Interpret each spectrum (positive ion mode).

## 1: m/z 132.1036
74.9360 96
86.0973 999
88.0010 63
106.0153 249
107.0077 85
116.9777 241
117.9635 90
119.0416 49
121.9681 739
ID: Precursor loses CH2O2 to 86.0973. RT = 5.6 min

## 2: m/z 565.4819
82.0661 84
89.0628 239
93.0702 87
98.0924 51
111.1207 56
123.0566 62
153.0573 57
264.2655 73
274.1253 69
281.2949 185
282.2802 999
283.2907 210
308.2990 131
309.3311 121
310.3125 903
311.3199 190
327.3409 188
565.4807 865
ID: Not annotated. RT = 5.7 min

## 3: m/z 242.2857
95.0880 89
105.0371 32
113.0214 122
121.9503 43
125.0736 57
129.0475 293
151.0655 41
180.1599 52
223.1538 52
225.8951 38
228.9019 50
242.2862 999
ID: Ion formula probably C16H36N+. A better scan would help confirm this. RT = 5.7 min

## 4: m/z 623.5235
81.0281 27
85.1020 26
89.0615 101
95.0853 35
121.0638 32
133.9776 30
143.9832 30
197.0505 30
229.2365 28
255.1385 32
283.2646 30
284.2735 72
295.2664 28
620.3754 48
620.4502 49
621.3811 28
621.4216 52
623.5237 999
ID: No annotation. RT = 5.7 min

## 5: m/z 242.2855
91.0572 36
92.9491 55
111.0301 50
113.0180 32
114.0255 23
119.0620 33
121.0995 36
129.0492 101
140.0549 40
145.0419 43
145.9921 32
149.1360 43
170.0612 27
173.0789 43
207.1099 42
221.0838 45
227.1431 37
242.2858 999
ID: Ion formula probably C16H36N+. A better scan would help confirm this. RT = 5.7 min

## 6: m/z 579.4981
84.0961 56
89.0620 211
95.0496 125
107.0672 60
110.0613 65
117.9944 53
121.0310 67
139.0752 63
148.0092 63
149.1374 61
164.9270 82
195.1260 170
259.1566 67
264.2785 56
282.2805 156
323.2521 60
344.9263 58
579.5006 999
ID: Ion formula probably C34H68NaO5+. Another ion of the same compound would help confirm this. RT = 5.8 min

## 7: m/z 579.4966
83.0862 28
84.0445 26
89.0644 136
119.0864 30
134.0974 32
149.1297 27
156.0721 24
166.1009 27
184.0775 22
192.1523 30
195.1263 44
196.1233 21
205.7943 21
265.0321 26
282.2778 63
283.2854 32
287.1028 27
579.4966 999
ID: Unknown. RT = 5.8 min

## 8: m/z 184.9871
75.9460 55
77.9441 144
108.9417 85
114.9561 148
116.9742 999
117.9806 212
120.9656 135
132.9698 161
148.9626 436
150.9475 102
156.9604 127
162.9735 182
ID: Likely inorganic or metal-containing ion. A better scan would help confirm this. Confidence 0.73. RT = 5.9 min

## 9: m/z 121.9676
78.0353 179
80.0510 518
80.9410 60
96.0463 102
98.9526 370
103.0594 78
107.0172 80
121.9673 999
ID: Reads as iron adduct ion (FeC4H4N+). A better scan would help confirm this. Confidence 0.94. RT = 5.9 min

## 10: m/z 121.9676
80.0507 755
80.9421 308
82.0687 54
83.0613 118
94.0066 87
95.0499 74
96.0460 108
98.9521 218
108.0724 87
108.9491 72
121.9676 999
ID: Reads as iron adduct ion (FeC4H4N+). Confidence 0.96. RT = 5.9 min

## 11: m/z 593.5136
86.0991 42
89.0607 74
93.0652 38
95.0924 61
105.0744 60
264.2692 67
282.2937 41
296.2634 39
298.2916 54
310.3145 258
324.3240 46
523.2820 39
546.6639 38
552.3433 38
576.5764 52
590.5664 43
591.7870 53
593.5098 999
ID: No annotation. RT = 6.0 min

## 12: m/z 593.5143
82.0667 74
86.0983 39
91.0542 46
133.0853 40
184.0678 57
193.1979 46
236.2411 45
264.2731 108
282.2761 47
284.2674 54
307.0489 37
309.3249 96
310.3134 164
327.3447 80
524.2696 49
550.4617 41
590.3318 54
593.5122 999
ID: Unknown. RT = 6.0 min

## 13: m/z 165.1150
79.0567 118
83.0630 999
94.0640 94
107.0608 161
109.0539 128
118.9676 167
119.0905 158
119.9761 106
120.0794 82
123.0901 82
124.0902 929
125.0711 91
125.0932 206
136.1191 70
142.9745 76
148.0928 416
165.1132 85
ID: Ion formula probably C8H13N4+. A better scan would help confirm this. Much of the strong signal is not assigned to this ion. RT = 6.1 min

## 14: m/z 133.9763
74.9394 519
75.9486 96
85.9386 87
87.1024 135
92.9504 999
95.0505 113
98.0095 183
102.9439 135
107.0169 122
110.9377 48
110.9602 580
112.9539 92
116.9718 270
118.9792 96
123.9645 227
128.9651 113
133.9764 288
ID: Likely inorganic or metal-containing ion. Confidence 0.80. RT = 6.1 min

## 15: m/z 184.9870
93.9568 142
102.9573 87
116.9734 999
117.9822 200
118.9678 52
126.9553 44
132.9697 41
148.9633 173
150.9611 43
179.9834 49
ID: Likely inorganic or metal-containing ion. Confidence 0.80. RT = 6.1 min

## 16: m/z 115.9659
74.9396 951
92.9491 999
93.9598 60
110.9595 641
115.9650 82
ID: Likely inorganic or metal-containing ion. Confidence 0.80. RT = 6.1 min

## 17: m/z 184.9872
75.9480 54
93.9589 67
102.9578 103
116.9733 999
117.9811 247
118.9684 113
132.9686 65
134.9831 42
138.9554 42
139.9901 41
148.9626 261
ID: Likely inorganic or metal-containing ion. Confidence 0.80. RT = 6.2 min

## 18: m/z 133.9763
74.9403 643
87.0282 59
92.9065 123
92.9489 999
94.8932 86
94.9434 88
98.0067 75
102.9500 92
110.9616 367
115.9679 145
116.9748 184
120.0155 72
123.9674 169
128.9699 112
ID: Likely inorganic or metal-containing ion. Confidence 0.80. RT = 6.2 min

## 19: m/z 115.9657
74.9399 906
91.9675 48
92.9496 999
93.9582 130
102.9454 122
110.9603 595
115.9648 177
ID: Likely inorganic or metal-containing ion. Confidence 0.80. RT = 6.2 min

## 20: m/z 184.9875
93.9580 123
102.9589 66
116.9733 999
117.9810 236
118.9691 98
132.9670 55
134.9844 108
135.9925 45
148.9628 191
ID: Likely inorganic or metal-containing ion. Confidence 0.80. RT = 6.2 min

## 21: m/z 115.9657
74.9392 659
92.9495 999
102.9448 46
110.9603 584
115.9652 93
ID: Likely inorganic or metal-containing ion. Confidence 0.80. RT = 6.2 min

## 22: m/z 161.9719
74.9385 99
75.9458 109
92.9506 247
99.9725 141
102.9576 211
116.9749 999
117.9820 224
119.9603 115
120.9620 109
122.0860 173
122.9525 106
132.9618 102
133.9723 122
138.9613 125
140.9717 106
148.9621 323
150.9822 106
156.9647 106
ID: Precursor loses C2H2O to 119.9603, CO2 to 117.9820. RT = 6.2 min

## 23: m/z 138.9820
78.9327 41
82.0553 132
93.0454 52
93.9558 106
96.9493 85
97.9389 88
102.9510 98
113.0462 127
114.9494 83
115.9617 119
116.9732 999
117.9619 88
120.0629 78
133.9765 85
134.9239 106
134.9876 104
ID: Likely inorganic or metal-containing ion. Confidence 0.80. RT = 6.2 min

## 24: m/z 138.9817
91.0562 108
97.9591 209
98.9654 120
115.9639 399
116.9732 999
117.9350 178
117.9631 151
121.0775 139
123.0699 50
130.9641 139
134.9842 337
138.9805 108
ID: Likely inorganic or metal-containing ion. Confidence 0.80. RT = 6.2 min

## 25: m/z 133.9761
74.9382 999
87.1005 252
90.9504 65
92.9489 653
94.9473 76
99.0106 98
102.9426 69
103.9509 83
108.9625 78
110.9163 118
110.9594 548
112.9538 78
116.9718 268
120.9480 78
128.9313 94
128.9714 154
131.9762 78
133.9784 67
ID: Likely inorganic or metal-containing ion. Confidence 0.80. RT = 6.3 min

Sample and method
Organism: Mus musculus
Acquired on: maXis
Study: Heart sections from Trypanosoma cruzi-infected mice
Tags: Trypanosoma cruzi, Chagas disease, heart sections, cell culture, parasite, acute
